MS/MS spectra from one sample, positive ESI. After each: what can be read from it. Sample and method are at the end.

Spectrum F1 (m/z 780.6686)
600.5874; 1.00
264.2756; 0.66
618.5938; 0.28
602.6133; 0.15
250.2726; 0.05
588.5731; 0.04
The ion is C47H90NO7+. This scan alone may not settle the call. Eluted at 23.8 min.

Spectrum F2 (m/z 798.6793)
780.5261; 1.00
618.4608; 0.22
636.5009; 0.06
The ion is C47H92NO8+. This scan alone may not settle the call. Much of the strong signal is not assigned to this ion. Eluted at 23.8 min.

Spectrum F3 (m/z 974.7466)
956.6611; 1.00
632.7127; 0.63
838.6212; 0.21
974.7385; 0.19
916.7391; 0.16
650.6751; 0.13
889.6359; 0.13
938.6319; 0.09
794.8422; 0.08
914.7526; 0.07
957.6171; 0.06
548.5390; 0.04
The ion is C54H104NO13+. This scan alone may not settle the call. Eluted at 23.8 min.

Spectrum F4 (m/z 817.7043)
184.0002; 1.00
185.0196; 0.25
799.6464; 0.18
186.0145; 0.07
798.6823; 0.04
Tentatively the lipid SM 42:1;O2 (C47H95N2O6P, [M+H]+). What was isolated is the M+2 isotope of that ion. Eluted at 23.9 min.

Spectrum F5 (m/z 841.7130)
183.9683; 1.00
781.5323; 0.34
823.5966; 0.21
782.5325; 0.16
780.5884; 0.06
Ion formula probably C49H98N2O6P+. This scan alone may not settle the call. Eluted at 24.0 min.

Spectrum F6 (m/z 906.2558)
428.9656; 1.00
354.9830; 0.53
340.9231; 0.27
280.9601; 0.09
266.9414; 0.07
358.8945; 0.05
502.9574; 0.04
Reads as siloxane background ion. This scan alone may not settle the call. Eluted at 24.0 min.

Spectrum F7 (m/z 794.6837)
614.5745; 1.00 C45H74+•
264.2525; 0.69
632.5783; 0.28 C37H78NO6+
616.5709; 0.16
602.5700; 0.05 C36H76NO5+
Ion C48H92NO7+, likely [M+H-H2O]+ of C48H93NO8; structure open. Class: Sphingolipids. This scan alone may not settle the call. Eluted at 24.2 min.

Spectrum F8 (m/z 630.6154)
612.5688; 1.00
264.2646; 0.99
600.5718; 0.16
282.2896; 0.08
Ion formula probably C42H80NO2+. Much of the strong signal is not assigned to this ion. Eluted at 24.2 min.

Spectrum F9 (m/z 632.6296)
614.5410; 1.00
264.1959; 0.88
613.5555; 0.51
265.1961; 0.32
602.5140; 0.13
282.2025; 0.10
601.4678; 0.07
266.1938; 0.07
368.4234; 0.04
The ion is C42H82NO2+. This scan alone may not settle the call. Much of the strong signal is not assigned to this ion. Eluted at 24.2 min.

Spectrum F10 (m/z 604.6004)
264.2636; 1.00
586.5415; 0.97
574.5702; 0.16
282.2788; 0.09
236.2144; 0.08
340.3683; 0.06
Ion formula probably C40H78NO2+. Much of the strong signal is not assigned to this ion. Eluted at 24.3 min.

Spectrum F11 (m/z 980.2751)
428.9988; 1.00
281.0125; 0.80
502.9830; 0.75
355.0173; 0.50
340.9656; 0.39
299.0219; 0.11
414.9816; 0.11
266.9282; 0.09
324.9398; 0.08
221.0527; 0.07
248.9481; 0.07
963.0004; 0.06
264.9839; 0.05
Reads as siloxane background ion. This scan alone may not settle the call. Eluted at 24.4 min.

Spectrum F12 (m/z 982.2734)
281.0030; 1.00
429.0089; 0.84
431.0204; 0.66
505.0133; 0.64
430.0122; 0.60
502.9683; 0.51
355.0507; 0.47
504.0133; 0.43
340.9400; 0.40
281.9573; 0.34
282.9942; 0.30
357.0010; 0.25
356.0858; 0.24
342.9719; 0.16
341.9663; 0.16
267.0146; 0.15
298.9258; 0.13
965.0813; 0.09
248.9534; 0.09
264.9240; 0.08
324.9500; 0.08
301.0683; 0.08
Reads as siloxane background ion. This scan alone may not settle the call. Eluted at 24.4 min.

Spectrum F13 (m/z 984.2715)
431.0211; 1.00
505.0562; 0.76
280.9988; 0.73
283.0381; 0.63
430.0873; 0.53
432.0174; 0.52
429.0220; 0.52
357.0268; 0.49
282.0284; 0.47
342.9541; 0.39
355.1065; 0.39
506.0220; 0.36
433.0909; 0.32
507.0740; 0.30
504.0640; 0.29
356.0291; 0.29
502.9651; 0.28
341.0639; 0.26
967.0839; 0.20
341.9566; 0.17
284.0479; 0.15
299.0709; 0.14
Reads as siloxane background ion. This scan alone may not settle the call. Eluted at 24.4 min.

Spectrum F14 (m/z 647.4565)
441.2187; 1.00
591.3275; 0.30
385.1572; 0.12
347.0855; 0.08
The ion is C42H64O3P+. This scan alone may not settle the call. Eluted at 24.4 min.

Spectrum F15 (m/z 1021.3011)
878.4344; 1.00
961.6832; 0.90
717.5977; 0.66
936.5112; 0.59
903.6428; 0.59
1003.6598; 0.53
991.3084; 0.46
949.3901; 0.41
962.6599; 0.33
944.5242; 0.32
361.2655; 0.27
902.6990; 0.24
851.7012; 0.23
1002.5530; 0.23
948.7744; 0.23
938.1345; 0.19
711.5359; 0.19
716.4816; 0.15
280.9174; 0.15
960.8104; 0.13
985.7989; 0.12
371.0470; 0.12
Ion formula probably C47H54N2NaO22+. Another ion of the same compound would help confirm this. Much of the strong signal is not assigned to this ion. Eluted at 24.6 min.

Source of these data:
Organism: Homo sapiens
Mass spectrometer: LTQ Velos ETD
Sample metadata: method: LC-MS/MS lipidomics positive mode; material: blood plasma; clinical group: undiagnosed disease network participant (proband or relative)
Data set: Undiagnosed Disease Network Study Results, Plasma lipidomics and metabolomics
